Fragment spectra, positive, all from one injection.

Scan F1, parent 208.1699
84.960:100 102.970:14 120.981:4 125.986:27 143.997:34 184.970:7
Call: The ion is C13H22NO+. This ion alone may not settle the call. Some main peaks are unassigned, so the spectrum may be mixed. Retention time: 361 s.

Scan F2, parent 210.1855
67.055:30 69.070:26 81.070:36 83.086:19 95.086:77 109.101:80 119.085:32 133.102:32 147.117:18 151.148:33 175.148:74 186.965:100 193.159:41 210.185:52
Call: The ion is C13H24NO+. Retention time: 383 s.
Peak formulas, by exact mass: m/z 67.055 C5H7+ loss of C8H17NO; m/z 69.070 C5H9+ loss of C8H15NO; m/z 81.070 C6H9+ loss of C7H15NO; m/z 83.086 C6H11+ loss of C7H13NO; m/z 95.086 C7H11+ loss of C6H13NO; m/z 109.101 C8H13+ loss of C5H11NO; m/z 133.102 C10H13+ loss of C3H11NO; m/z 147.117 C11H15+ loss of C2H9NO; m/z 151.148 C11H19+ loss of C2H5NO; m/z 175.148 C13H19+ loss of H2O + NH3; m/z 193.159 C13H21O+ loss of NH3; m/z 210.185 precursor

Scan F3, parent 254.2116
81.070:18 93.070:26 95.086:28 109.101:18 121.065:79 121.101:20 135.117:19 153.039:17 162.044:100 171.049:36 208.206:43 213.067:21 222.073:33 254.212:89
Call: The ion is C15H28NO2+. Retention time: 428 s.
Peak formulas, by exact mass: m/z 81.070 C6H9+ loss of C9H19NO2; m/z 93.070 C7H9+ loss of C8H19NO2; m/z 95.086 C7H11+ loss of C8H17NO2; m/z 109.101 C8H13+ loss of C7H15NO2; m/z 121.065 C8H9O+ loss of C7H19NO; m/z 121.101 C9H13+ loss of C6H15NO2; m/z 135.117 C10H15+ loss of C5H13NO2; m/z 208.206 C14H26N+ loss of CH2O2; m/z 254.212 precursor

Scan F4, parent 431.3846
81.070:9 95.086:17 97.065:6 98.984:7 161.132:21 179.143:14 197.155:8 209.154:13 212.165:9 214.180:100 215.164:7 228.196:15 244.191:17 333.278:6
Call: Ranked ion formulas (unconfirmed): C24H51N2O4+, score 0.59. Under C24H51N2O4+: fragment formulas: 244.191 C13H26NO3+, 228.196 C13H26NO2+, 215.164 C12H23O3+, 214.180 C12H24NO2+, 212.165 C12H22NO2+, 209.154 C13H21O2+, 197.155 C12H21O2+, 179.143 C12H19O+, 161.132 C12H17+, 97.065 C6H9O+, 95.086 C7H11+, 81.070 C6H9+. Retention time: 533 s.

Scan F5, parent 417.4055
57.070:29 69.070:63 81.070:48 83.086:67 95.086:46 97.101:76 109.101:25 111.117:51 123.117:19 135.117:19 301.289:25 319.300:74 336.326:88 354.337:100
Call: Fragments with one fitting formula: 135.117 C10H15+, 123.117 C9H15+, 111.117 C8H15+, 109.101 C8H13+, 97.101 C7H13+, 95.086 C7H11+, 83.086 C6H11+, 81.070 C6H9+, 69.070 C5H9+, 57.070 C4H9+. Ranked ion formulas (unconfirmed): C24H53N2O3+, score 0.25. Retention time: 548 s.

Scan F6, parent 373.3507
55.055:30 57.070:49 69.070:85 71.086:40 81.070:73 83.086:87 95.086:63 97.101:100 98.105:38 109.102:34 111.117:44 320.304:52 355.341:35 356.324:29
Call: Neutral losses: NH3 to 356.324, H2O to 355.341. Fragments with one fitting formula: 111.117 C8H15+, 109.102 C8H13+, 97.101 C7H13+, 95.086 C7H11+, 83.086 C6H11+, 81.070 C6H9+, 71.086 C5H11+, 69.070 C5H9+, 57.070 C4H9+, 55.055 C4H7+. Retention time: 558 s.

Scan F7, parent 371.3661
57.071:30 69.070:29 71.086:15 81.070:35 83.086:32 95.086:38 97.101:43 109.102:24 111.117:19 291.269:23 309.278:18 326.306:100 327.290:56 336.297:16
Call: Fragments with one fitting formula: 111.117 C8H15+, 109.102 C8H13+, 97.101 C7H13+, 95.086 C7H11+, 83.086 C6H11+, 81.070 C6H9+, 71.086 C5H11+, 69.070 C5H9+, 57.071 C4H9+. Retention time: 581 s.

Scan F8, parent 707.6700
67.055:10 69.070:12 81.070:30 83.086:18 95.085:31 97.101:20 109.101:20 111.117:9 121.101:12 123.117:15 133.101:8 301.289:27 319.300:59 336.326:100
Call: Fragments with one fitting formula: 133.101 C10H13+, 123.117 C9H15+, 121.101 C9H13+, 111.117 C8H15+, 109.101 C8H13+, 97.101 C7H13+, 95.085 C7H11+, 83.086 C6H11+, 81.070 C6H9+, 69.070 C5H9+, 67.055 C5H7+. Retention time: 585 s.

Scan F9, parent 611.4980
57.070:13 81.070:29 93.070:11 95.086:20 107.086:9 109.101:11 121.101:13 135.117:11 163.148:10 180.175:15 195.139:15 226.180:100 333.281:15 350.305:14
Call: Fragments with one fitting formula: 163.148 C12H19+, 135.117 C10H15+, 121.101 C9H13+, 109.101 C8H13+, 107.086 C8H11+, 95.086 C7H11+, 93.070 C7H9+, 81.070 C6H9+, 57.070 C4H9+. Ranked ion formulas (unconfirmed): C35H67N2O6+, score 0.10. Retention time: 585 s.

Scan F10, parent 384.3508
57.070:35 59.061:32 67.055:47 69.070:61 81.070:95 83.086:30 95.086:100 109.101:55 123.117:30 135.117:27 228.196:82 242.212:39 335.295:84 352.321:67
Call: Fragments with one fitting formula: 135.117 C10H15+, 123.117 C9H15+, 109.101 C8H13+, 95.086 C7H11+, 83.086 C6H11+, 81.070 C6H9+, 69.070 C5H9+, 67.055 C5H7+, 59.061 C2H7N2+, 57.070 C4H9+. Retention time: 587 s.

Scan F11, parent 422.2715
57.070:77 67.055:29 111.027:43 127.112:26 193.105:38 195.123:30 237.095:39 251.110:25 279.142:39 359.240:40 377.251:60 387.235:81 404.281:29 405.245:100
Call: Neutral losses: NH3 to 405.245, H2O + NH3 to 387.235. Ranked ion formulas (unconfirmed): C24H40NO3S+, score 0.62. Under C24H40NO3S+: assigned ions: 405.245 C24H37O3S+, 387.235 C24H35O2S+, 377.251 C23H37O2S+, 359.240 C23H35OS+, 279.142 C16H23O2S+, 251.110 C14H19O2S+, 237.095 C13H17O2S+, 193.105 C12H17S+, 127.112 C8H15O+, 111.027 C6H7S+, 67.055 C5H7+, 57.070 C4H9+. Retention time: 587 s.

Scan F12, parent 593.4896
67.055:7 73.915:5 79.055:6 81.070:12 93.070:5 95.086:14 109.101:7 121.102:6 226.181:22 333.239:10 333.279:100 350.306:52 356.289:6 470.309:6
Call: Ranked ion formulas (unconfirmed): C35H65N2O5+, score 0.79. Under C35H65N2O5+: main product ions: 350.306 C22H40NO2+, 333.279 C22H37O2+, 333.239 C16H33N2O5+, 226.181 C13H24NO2+, 121.102 C9H13+, 109.101 C8H13+, 95.086 C7H11+, 93.070 C7H9+, 81.070 C6H9+, 79.055 C6H7+, 67.055 C5H7+. Retention time: 602 s.

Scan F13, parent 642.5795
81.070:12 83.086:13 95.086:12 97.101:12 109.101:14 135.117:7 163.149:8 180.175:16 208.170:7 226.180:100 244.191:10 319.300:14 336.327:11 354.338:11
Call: Fragments with one fitting formula: 163.149 C12H19+, 135.117 C10H15+, 109.101 C8H13+, 97.101 C7H13+, 95.086 C7H11+, 83.086 C6H11+, 81.070 C6H9+. Ranked ion formulas (unconfirmed): C37H76N3O5+, score 0.44. Retention time: 604 s.

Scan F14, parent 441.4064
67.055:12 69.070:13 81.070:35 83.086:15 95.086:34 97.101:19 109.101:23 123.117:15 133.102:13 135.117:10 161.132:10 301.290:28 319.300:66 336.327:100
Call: Fragments with one fitting formula: 161.132 C12H17+, 135.117 C10H15+, 133.102 C10H13+, 123.117 C9H15+, 109.101 C8H13+, 97.101 C7H13+, 95.086 C7H11+, 83.086 C6H11+, 81.070 C6H9+, 69.070 C5H9+, 67.055 C5H7+. Ranked ion formulas (unconfirmed): C26H53N2O3+, score 0.12. Retention time: 616 s.

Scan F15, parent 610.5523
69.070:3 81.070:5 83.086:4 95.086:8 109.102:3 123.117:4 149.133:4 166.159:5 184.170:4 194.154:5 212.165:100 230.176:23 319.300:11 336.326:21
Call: Fragments with one fitting formula: 166.159 C11H20N+, 95.086 C7H11+, 81.070 C6H9+. Ranked ion formulas (unconfirmed): C36H72N3O4+, score 0.16. Retention time: 628 s.

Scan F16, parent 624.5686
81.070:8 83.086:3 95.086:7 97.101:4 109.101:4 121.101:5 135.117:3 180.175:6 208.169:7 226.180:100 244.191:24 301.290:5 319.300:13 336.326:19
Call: Fragments with one fitting formula: 95.086 C7H11+, 81.070 C6H9+. Ranked ion formulas (unconfirmed): C37H74N3O4+, score 0.17. Retention time: 634 s.

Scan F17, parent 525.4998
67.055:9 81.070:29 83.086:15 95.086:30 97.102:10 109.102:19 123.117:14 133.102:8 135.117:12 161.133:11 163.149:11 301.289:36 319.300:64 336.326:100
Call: Best ion formula, uncertain: C32H65N2O3+. Retention time: 665 s.
Peak formulas, by exact mass: m/z 67.055 C5H7+; m/z 81.070 C6H9+; m/z 83.086 C6H11+; m/z 95.086 C7H11+; m/z 97.102 C7H13+; m/z 109.102 C8H13+; m/z 123.117 C9H15+; m/z 133.102 C10H13+; m/z 135.117 C10H15+; m/z 161.133 C12H17+; m/z 163.149 C12H19+; m/z 336.326 C22H42NO+ loss of C10H23NO2

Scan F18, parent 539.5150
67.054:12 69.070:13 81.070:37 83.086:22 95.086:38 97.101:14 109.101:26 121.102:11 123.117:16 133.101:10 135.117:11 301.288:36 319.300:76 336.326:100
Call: Fragments with one fitting formula: 135.117 C10H15+, 133.101 C10H13+, 123.117 C9H15+, 121.102 C9H13+, 109.101 C8H13+, 97.101 C7H13+, 95.086 C7H11+, 83.086 C6H11+, 81.070 C6H9+, 69.070 C5H9+, 67.054 C5H7+. Ranked ion formulas (unconfirmed): C33H67N2O3+, score 0.11. Retention time: 674 s.

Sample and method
Species: Mus musculus
Mass spectrometer: Q Exactive
Preparation in this study: Microflow LC on a Q Exactive.
Study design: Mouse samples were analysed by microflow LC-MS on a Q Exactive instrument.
Sample: method: microflow LC, Q Exactive
Project: 07192021 samples QE data
Tags: mouse
